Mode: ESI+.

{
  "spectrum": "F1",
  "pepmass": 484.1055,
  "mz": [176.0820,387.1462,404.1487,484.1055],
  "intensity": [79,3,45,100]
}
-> Mass differences fit SO3 to 404.1487. No formula scored well. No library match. Energy setting: 20.

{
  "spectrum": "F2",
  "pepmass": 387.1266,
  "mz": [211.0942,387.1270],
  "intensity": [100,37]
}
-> Tentative composition C15H24NaO10+. Energy setting: 15.
Peaks:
211.0942 C9H16NaO4+ (C6H8O6 lost)
387.1270 C15H24NaO10+ precursor

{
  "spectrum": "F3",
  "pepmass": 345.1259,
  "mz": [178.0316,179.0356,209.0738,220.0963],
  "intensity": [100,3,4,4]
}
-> [M+H]+ of C18H20N2O3S, probably CNCCN1C(=O)C(O)C(c2ccc(O)cc2)Sc2ccccc21. Class: Benzothiazepines. Energy setting: 30.
Candidates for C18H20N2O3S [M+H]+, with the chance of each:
CNCCN1C(=O)C(O)C(c2ccc(O)cc2)Sc2ccccc21, p=78%
something else, p=22%
Peaks:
178.0316 C9H8NOS+ (C9H13NO2 lost)

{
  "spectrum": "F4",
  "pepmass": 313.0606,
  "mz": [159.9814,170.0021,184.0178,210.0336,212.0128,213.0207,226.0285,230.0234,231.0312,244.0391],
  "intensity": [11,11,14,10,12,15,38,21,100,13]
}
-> Probably not a sample metabolite as such: iron adduct ion, FeC12H19NO5+. Energy setting: 30.

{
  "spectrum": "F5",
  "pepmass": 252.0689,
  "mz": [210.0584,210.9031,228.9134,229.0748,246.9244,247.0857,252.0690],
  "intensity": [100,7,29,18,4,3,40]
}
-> C12H14NO3S+; most likely C12H13NO3S as [M+H]+. No structure assigned. A better scan would help confirm this. Energy setting: 10.
Peaks:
210.0584 C10H12NO2S+ (C2H2O lost)
252.0690 C12H14NO3S+ precursor

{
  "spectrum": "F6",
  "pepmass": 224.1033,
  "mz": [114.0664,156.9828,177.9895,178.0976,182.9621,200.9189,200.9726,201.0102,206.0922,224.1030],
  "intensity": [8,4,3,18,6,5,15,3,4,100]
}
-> Tentative composition C10H14N3O3+. Energy setting: 15.

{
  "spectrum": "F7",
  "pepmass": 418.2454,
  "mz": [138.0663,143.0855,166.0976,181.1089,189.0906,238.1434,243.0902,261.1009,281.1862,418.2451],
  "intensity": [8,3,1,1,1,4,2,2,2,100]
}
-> [M+H]+ of C21H31N5O4, probably O=C1CC2(CCCC2)C(O)C(=O)N1CCCCN1CCN(c2ncc(O)cn2)CC1. Energy setting: 30.
Candidates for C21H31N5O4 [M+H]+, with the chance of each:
O=C1CC2(CCCC2)C(O)C(=O)N1CCCCN1CCN(c2ncc(O)cn2)CC1, p=72%
something else, p=28%
Peaks:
138.0663 C6H8N3O+
143.0855 C11H11+
166.0976 C8H12N3O+
181.1089 C8H13N4O+ from *N1CCN(c2ncc(O)cn2)CC1
189.0906 C12H13O2+
238.1434 C13H20NO3+ from *CCCCN1C(=O)CC2(CCCC2)C(O)C1=O
243.0902 C14H13NO3+•
261.1009 C14H15NO4+•
281.1862 C15H25N2O3+ (C6H7N3O lost)
418.2451 C21H32N5O4+ precursor

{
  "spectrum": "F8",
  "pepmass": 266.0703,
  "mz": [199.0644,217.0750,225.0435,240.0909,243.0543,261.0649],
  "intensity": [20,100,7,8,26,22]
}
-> Reads as metal adduct ion. Energy setting: 30.

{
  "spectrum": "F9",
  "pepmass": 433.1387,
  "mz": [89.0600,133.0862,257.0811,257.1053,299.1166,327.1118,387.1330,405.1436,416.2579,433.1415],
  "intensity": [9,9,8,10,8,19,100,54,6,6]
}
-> Mass differences fit CO to 405.1436, CH2O2 to 387.1330. Fragments with one fitting formula: 133.0862 C6H13O3+, 89.0600 C4H9O2+. Candidate ion formulas, none certain: C16H25N4O8S+ (88% of fragment height). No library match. Energy setting: 20.

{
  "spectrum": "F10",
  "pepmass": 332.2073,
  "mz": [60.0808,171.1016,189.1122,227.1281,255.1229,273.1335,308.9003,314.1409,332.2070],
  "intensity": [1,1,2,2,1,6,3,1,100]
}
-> Mass differences fit C3H9N to 273.1335. Fragments with one fitting formula: 171.1016 C9H15O3+, 60.0808 C3H10N+. No formula scored well. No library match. Energy setting: 15.

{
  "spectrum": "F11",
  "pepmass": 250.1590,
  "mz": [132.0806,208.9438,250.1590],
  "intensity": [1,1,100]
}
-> Tentative composition C18H20N+. Another ion of the same compound would help confirm this. Energy setting: 10.
Peaks:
132.0806 C9H10N+ (C9H10 lost)
250.1590 C18H20N+ precursor

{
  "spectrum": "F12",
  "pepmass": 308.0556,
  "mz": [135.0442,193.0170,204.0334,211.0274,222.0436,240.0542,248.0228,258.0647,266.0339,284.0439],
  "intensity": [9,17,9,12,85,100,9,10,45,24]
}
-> Reads as metal adduct ion. Energy setting: 30.

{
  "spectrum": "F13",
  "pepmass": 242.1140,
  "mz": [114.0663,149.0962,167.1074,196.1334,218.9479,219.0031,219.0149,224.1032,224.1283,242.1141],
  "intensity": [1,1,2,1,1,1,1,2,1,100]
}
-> Tentative composition C10H16N3O4+. Energy setting: 10.

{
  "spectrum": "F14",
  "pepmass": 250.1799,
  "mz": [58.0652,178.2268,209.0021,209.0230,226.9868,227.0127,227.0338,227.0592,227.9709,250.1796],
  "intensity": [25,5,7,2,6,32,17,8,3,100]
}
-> C15H24NO2+; most likely C15H23NO2 as [M+H]+. No structure assigned. Energy setting: 10.

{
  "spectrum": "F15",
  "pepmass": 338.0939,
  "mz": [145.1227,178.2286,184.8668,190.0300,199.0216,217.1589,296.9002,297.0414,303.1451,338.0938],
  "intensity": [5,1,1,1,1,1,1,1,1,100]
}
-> Ion formula C16H17N3NaO2S+; adduct and structure open. A better scan would help confirm this. Energy setting: 10.

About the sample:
Source given for the study: Homo sapiens
Dataset: Recurrent unidentified spectra of human urine (consensus spectra)
